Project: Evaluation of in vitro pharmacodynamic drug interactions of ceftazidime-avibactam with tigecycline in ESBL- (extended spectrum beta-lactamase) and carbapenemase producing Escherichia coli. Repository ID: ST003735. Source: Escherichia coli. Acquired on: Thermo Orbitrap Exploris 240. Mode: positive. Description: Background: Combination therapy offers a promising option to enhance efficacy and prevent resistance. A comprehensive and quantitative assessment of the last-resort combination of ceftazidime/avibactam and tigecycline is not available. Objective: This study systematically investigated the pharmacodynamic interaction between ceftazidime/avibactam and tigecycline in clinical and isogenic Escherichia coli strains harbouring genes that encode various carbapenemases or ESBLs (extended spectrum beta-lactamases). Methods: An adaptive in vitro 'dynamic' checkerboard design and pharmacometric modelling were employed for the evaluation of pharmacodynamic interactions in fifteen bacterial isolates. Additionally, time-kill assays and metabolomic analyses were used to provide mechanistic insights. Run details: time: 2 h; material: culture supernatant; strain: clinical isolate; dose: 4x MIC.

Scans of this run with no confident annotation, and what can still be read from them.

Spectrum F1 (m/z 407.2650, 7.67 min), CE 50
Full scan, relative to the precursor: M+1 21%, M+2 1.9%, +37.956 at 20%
strong (>30%): 84.081 [C5H10N+] 86.096 [C5H12N+] 120.081 [C8H10N+] 129.102 [C6H13N2O+]
medium (5-30%): 130.086 [C6H12NO2+] 147.113 [C6H15N2O2+] 233.165 [C14H21N2O+] 260.197 [C12H26N3O3+]
Annotation: Tentatively phenylalanylleucyllysine, CC(C)CC(NC(=O)C(N)Cc1ccccc1)C(=O)NC(CCCCN)C(=O)O or a related isomer (C21H34N4O4, [M+H]+). Class: Polypeptides.
Chance of each structure for C21H34N4O4 [M+H]+: phenylalanylleucyllysine, CC(C)CC(NC(=O)C(N)Cc1ccccc1)C(=O)NC(CCCCN)C(=O)O: 68% | FIK, CCC(C)C(NC(=O)C(N)Cc1ccccc1)C(=O)NC(CCCCN)C(=O)O: 4% | other: 28%

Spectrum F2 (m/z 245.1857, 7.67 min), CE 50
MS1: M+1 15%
strong (>30%): 86.096 [C5H12N+]
medium (5-30%): 69.070 [C5H9+] 70.065 [C4H8N+]
Annotation: Tentatively H-Leu-Ile-OH, CCC(C)C(NC(=O)C(N)CC(C)C)C(=O)O or a related isomer (C12H24N2O3, [M+H]+).

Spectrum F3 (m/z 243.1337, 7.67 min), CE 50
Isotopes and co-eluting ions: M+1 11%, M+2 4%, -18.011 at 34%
strong (>30%): 84.081 [C5H10N+] 86.096 [C5H12N+] 98.096 [C6H12N+] 141.066 [C6H9N2O2+] 142.069 151.123 [C9H15N2+ loss of C2H4O4] 197.128 [C10H17N2O2+ loss of CH2O2] 226.127
medium (5-30%): 68.049 [C4H6N+] 69.070 [C5H9+] 70.065 [C4H8N+] 83.060 [C4H7N2+] 84.044 [C4H6NO+] 85.084 86.060 [C4H8NO+] 87.063 95.061 [C5H7N2+] 98.060 [C5H8NO+] 109.076 [C6H9N2+] 129.066 [C5H9N2O2+] 134.096 [C9H12N+] 155.081 [C7H11N2O2+ loss of C4H8O2] 170.067 171.073 225.124 243.134 [C11H19N2O4+ precursor]
weak (<5%): 82.065 [C5H8N+]
Annotation: Ion C11H19N2O4+, likely [M+H]+ of C11H18N2O4; structure open.

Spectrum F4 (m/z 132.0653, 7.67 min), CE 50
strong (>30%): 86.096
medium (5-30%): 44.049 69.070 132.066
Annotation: Ion formula C5H10NO3+; adduct and structure open. Much of the strong signal is not assigned to this ion. The spectrum may be mixed.

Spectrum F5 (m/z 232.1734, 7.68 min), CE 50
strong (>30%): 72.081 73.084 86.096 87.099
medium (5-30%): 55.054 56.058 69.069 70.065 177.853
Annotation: Tentatively ValylIsoleucine, CCC(C)C(NC(=O)C(N)C(C)C)C(=O)O or a related isomer (C11H22N2O3, [M+H]+). What was isolated is the M+1 isotope of that ion.

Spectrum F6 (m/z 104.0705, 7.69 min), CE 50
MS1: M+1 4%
strong (>30%): 56.049 [C3H6N+ loss of CH4O2] 58.065 [C3H8N+ loss of CH2O2] 61.011
medium (5-30%): 45.033 [C2H5O+ loss of C2H5NO] 69.033 [C4H5O+ loss of H2O + NH3] 86.060 [C4H8NO+ loss of H2O] 87.044 [C4H7O2+ loss of NH3] 104.070 [C4H10NO2+ precursor]
weak (<5%): 43.018 [C2H3O+ loss of C2H7NO] 74.060 [C3H8NO+ loss of CH2O]
Annotation: Ion C4H10NO2+, likely [M+H]+ of C4H9NO2; structure open.
Chance of each structure for C4H9NO2 [M+H]+: (3-aminooxetan-3-yl)methanol, NC1(CO)COC1: 11% | other: 89%

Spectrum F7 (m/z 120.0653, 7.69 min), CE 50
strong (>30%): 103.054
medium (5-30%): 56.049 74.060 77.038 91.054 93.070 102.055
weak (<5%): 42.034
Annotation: Ion formula C4H10NO3+; adduct and structure open. The spectrum may be mixed.

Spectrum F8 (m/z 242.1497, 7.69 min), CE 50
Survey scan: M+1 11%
strong (>30%): 84.081 [C5H10N+] 86.096 [C5H12N+] 95.060 [C5H7N2+] 98.096 [C6H12N+] 141.066 [C6H9N2O2+] 151.122 [C9H15N2+ loss of C2H5NO3] 197.128 [C10H17N2O2+ loss of CH3NO] 226.127
medium (5-30%): 56.050 [C3H6N+] 68.049 [C4H6N+] 69.070 [C5H9+] 70.065 [C4H8N+] 83.060 [C4H7N2+] 84.044 [C4H6NO+] 85.084 86.060 [C4H8NO+] 87.063 98.060 [C5H8NO+] 109.076 [C6H9N2+] 126.055 [C6H8NO2+] 129.066 [C5H9N2O2+] 134.097 [C9H12N+] 142.069 155.081 [C7H11N2O2+ loss of C4H9NO] 170.067 197.150
weak (<5%): 171.071 225.122
Annotation: Ion C11H20N3O3+, likely [M+H]+ of C11H19N3O3; structure open. Class: Carboxylic acids and derivatives. A better scan would help confirm this.
Chance of each structure for C11H19N3O3 [M+H]+: NCCCCC1NC(=O)C2CC(O)CN2C1=O (in silico): 11% | other: 89%

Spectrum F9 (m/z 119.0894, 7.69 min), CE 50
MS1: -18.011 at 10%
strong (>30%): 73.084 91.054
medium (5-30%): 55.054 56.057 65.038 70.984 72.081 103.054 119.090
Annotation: Neutral losses: CH2O2 to 73.084.

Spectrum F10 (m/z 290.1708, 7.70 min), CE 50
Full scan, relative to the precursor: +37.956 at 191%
strong (>30%): 72.081 [C4H10N+] 74.060 [C3H8NO+] 101.071 [C4H9N2O+] 173.129 [C8H17N2O2+]
medium (5-30%): 56.049 [C3H6N+] 86.096 [C5H12N+] 128.107 [C7H14NO+] 139.145
Annotation: Tentatively Thr-Val-Ala, CC(NC(=O)C(NC(=O)C(N)C(C)O)C(C)C)C(=O)O or a related isomer (C12H23N3O5, [M+H]+).
Chance of each structure for C12H23N3O5 [M+H]+: Thr-Val-Ala, CC(NC(=O)C(NC(=O)C(N)C(C)O)C(C)C)C(=O)O: 61% | other: 39%

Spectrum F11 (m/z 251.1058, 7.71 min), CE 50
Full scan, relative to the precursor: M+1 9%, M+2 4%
strong (>30%): 56.049 [C3H6N+] 60.044 [C2H6NO+] 74.060 [C3H8NO+] 120.081 [C8H10N+]
medium (5-30%): 57.033 [C3H5O+] 63.006 84.044 [C4H6NO+] 106.049 135.027 152.053 [C8H10NS+ loss of CH9NO4] 166.086 [C9H12NO2+ loss of H7NO2S]
weak (<5%): 157.097 [C7H13N2O2+ loss of C2H6O2S]
Annotation: Tentatively Thr-Met, CSCCC(NC(=O)C(N)C(C)O)C(=O)O or a related isomer (C9H18N2O4S, [M+H]+).
Chance of each structure for C9H18N2O4S [M+H]+: Thr-Met, CSCCC(NC(=O)C(N)C(C)O)C(=O)O: 11% | other: 89%

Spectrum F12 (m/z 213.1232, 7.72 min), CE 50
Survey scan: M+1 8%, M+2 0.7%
strong (>30%): 70.065 [C4H8N+]
medium (5-30%): 116.071 [C5H10NO2+ loss of C5H7NO] 213.124 [C10H17N2O3+ precursor]
Annotation: Tentatively Pro-Pro, O=C(O)C1CCCN1C(=O)C1CCCN1 or a related isomer (C10H16N2O3, [M+H]+).
Chance of each structure for C10H16N2O3 [M+H]+: Pro-Pro, O=C(O)C1CCCN1C(=O)C1CCCN1: 60% | other: 40%

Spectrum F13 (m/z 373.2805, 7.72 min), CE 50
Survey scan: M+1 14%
strong (>30%): 84.081 [C5H10N+] 129.102 [C6H13N2O+]
medium (5-30%): 70.065 [C4H8N+] 86.096 [C5H12N+] 197.164 [C11H21N2O+]
Annotation: Tentatively Leu-Lys-Leu, CC(C)CC(N)C(=O)NC(CCCCN)C(=O)NC(CC(C)C)C(=O)O or a related isomer (C18H36N4O4, [M+H]+).

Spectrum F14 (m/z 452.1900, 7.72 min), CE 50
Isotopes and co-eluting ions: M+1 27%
strong (>30%): 70.065 [C4H8N+] 90.956 155.071 [C8H11O3+] 452.191 [C18H31KN5O6+ precursor]
medium (5-30%): 349.760 436.294
Annotation: Tentatively CC(N)C(=O)NC(C(=O)NCC(=O)N1CCCC1C(=O)NC(C)C(=O)O)C(C)C or a related isomer (C18H31N5O6, [M+K]+). Another ion of the same compound would help confirm this.

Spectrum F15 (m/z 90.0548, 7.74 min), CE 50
strong (>30%): 44.049 [C2H6N+ loss of CH2O2]
medium (5-30%): 72.081
Annotation: Ion C3H8NO2+, likely [M+H]+ of C3H7NO2; structure open.
Chance of each structure for C3H7NO2 [M+H]+: Alanine, CC(N)C(=O)O: 34% | Sarcosine, CNCC(=O)O: 3% | other: 63%

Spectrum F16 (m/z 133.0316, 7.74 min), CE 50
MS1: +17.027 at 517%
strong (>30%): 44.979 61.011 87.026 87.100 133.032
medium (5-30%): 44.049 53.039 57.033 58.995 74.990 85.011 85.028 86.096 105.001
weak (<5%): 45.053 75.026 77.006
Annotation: Neutral losses: CH2O2 to 87.026. Low-mass fragments fit 85.028 C4H5O2+, 57.033 C3H5O+, 53.039 C4H5+.
